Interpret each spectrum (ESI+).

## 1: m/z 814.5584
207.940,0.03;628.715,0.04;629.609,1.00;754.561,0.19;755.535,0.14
Tentative composition C44H81NO10P+. This scan alone may not settle the call. RT = 53.9 min

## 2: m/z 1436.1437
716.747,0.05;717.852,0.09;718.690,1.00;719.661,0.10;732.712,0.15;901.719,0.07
Tentative composition C80H161N2O14P2+. This ion alone may not settle the call. Some main peaks are unassigned, so the spectrum may be mixed. RT = 54.9 min

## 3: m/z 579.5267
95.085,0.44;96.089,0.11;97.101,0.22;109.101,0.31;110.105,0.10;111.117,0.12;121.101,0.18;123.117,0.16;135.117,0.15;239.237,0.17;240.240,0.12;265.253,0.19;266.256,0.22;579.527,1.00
Low-mass fragments fit 135.117 C10H15+, 123.117 C9H15+, 121.101 C9H13+, 111.117 C8H15+, 109.101 C8H13+, 97.101 C7H13+, 95.085 C7H11+. RT = 56.2 min

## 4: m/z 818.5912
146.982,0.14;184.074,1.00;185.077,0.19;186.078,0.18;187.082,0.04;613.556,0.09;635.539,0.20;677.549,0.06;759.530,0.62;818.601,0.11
A weak lead: PC 36:2;O2, C44H84NO10P, [M+H]+. This spectrum alone may not be enough to confirm it. RT = 59.4 min.
Fragment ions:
  m/z 184.074 C5H15NO4P+
  m/z 613.556 C41H73O3+
  m/z 677.549 C38H78O7P+ (loss of C6H7NO3)
  m/z 818.601 C44H85NO10P+ (precursor)

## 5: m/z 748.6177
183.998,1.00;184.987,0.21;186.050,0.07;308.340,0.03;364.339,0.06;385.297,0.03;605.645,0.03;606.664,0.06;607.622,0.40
Tentative composition C42H87NO7P+. This scan alone may not settle the call. Some main peaks are unassigned, so the spectrum may be mixed. RT = 59.9 min

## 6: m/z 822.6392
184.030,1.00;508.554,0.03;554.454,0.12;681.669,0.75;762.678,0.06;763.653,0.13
Likely formula C48H88NO7P ([M+H]+, ion C48H89NO7P+). Class: Glycerophospholipids. This scan alone may not settle the call. RT = 60.7 min.
Fragment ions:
  m/z 554.454 C29H65NO6P+

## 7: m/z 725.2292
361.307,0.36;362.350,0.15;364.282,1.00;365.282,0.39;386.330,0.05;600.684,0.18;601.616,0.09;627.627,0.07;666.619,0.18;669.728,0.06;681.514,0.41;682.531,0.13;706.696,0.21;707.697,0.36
Tentative composition C33H41O18+. RT = 61.3 min

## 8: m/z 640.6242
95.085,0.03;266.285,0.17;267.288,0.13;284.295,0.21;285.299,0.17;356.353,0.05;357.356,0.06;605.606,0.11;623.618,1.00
The ion is C40H82NO4+. RT = 61.4 min

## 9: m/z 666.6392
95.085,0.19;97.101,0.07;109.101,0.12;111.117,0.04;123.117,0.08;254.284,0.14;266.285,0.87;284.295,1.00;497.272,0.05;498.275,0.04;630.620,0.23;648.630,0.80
A weak lead: Cer 42:1;O3, C42H83NO4, [M+H]+. RT = 61.5 min.
Fragment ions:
  m/z 95.085 C7H11+
  m/z 97.101 C7H13+
  m/z 109.101 C8H13+
  m/z 111.117 C8H15+
  m/z 123.117 C9H15+
  m/z 254.284 C17H36N+
  m/z 266.285 C18H36N+
  m/z 284.295 C18H38NO+
  m/z 630.620 C42H80NO2+ (loss of 2 H2O)
  m/z 648.630 C42H82NO3+ (loss of H2O)

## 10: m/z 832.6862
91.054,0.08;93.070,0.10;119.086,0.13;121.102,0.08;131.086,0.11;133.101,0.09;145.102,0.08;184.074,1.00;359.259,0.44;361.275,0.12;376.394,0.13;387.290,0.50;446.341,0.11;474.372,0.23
Low-mass fragments fit 145.102 C11H13+, 133.101 C10H13+, 131.086 C10H11+, 121.102 C9H13+, 119.086 C9H11+, 93.070 C7H9+, 91.054 C7H7+. RT = 62.0 min

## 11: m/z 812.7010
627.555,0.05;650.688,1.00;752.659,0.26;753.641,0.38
Tentative composition C48H94NO8+. This scan alone may not settle the call. RT = 62.0 min

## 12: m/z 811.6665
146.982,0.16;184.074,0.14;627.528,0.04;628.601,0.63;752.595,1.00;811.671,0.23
Likely the lipid SM 40:0;O2 (C45H93N2O6P, [M+Na]+). RT = 62.3 min.
Fragment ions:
  m/z 146.982 C2H5NaO4P+
  m/z 752.595 C42H84NNaO6P+ (loss of C3H9N)
  m/z 811.671 C45H93N2NaO6P+ (precursor)

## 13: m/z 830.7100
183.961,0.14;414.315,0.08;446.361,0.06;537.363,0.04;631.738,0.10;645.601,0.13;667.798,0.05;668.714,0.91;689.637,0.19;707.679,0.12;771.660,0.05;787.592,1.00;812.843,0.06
Tentative composition C47H97N3O6P+. This ion alone may not settle the call. RT = 62.5 min

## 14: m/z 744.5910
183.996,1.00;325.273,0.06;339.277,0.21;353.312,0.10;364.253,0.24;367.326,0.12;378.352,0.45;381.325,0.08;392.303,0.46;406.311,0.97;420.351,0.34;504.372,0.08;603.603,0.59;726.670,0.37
Tentative composition C42H83NO7P+. RT = 62.6 min

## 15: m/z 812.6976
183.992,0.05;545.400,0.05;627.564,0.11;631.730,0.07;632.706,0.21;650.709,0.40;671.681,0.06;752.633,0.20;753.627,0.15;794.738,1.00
The ion is C48H94NO8+. This scan alone may not settle the call. Some main peaks are unassigned, so the spectrum may be mixed. RT = 63.5 min

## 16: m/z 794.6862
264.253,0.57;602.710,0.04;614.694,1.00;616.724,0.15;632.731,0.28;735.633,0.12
The ion is C48H92NO7+. This scan alone may not settle the call. RT = 63.6 min

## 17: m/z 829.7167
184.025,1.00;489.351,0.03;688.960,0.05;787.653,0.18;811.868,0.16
Tentative composition C48H98N2O6P+. This scan alone may not settle the call. RT = 63.6 min

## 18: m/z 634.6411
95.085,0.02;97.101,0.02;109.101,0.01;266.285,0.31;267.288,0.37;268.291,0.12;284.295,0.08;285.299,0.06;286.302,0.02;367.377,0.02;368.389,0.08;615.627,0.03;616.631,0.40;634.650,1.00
Tentative composition C42H82NO2+. What was isolated is the M+2 isotope of that ion. RT = 64.2 min

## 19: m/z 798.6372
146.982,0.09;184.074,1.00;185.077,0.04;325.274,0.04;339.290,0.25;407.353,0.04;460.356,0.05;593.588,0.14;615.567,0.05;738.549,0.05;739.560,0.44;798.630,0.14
Likely the lipid PC O-38:3 (C46H88NO7P, [M+H]+). RT = 64.3 min.
Fragment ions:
  m/z 184.074 C5H15NO4P+
  m/z 325.274 C20H37O3+
  m/z 339.290 C21H39O3+
  m/z 407.353 C26H47O3+
  m/z 460.356 C25H51NO4P+
  m/z 593.588 C39H77O3+
  m/z 798.630 C46H89NO7P+ (precursor)

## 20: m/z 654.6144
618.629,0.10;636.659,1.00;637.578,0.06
Reads as inorganic or metal-containing ion. RT = 64.3 min

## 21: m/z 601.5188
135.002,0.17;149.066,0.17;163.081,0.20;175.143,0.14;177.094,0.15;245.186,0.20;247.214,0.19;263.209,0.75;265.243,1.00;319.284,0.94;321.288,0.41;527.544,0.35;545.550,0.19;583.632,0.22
Tentative composition C39H69O4+. This scan alone may not settle the call. RT = 66.9 min

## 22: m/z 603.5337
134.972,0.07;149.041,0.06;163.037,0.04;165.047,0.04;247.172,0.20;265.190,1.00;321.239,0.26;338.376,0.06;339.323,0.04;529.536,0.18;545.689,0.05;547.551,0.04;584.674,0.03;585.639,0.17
The ion is C39H71O4+. This scan alone may not settle the call. RT = 67.6 min

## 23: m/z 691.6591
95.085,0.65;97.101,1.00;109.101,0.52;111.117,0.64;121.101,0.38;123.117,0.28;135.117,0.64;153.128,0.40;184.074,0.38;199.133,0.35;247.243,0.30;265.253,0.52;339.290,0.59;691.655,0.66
Candidate ion formulas, none certain: C45H87O4+, score 0.87. If right, neutral C45H86O4, [M+H]+. Under C45H87O4+: fragment formulas: 339.290 C21H39O3+, 265.253 C18H33O+, 247.243 C18H31+, 199.133 C11H19O3+, 153.128 C10H17O+, 135.117 C10H15+, 123.117 C9H15+, 121.101 C9H13+, 111.117 C8H15+, 109.101 C8H13+, 97.101 C7H13+, 95.085 C7H11+. RT = 68.3 min

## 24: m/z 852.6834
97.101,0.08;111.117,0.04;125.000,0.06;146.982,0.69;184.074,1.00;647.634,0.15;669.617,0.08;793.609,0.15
Tentative composition C48H96NNaO7P+. This ion alone may not settle the call. RT = 68.5 min.
Fragment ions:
  m/z 97.101 C7H13+
  m/z 111.117 C8H15+
  m/z 146.982 C2H5NaO4P+
  m/z 793.609 C45H87NaO7P+ (loss of C3H9N)

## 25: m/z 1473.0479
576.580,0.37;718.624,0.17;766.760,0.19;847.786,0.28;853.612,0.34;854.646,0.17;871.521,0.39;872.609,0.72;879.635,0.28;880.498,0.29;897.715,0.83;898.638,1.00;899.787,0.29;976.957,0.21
Tentative composition C81H152NO17P2+. This scan alone may not settle the call. Some main peaks are unassigned, so the spectrum may be mixed. RT = 68.5 min

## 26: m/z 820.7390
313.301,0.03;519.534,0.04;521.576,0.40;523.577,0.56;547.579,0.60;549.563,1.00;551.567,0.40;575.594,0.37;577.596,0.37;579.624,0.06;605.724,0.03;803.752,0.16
Tentative composition C51H98NO6+. RT = 70.0 min

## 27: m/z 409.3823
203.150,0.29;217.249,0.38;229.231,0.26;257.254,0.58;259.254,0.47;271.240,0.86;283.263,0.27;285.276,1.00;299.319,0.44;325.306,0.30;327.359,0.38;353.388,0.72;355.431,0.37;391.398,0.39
The ion is C30H49+. This scan alone may not settle the call. Some main peaks are unassigned, so the spectrum may be mixed. RT = 70.1 min

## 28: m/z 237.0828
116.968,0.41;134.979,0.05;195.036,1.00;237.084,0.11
Reads as calcium adduct ion (CaC8H21O3S+). RT = 70.9 min

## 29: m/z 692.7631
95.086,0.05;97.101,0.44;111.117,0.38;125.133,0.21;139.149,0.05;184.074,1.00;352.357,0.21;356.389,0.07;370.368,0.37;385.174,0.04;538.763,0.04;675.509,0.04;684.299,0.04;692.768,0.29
Low-mass fragments fit 125.133 C9H17+, 111.117 C8H15+, 97.101 C7H13+. RT = 71.4 min

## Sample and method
Organism or sample type: Homo sapiens
Acquired on: LTQ Orbitrap Velos
Preparation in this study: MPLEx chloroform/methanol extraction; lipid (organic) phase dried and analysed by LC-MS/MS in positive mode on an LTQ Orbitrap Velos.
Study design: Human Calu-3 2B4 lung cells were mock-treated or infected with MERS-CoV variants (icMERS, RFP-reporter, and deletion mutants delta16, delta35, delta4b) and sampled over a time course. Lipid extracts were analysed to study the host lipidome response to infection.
Method: lipidomics, positive mode
Treatment: mock infection
Material: Calu-3 2B4 cells
Time: 18 hours
Dataset: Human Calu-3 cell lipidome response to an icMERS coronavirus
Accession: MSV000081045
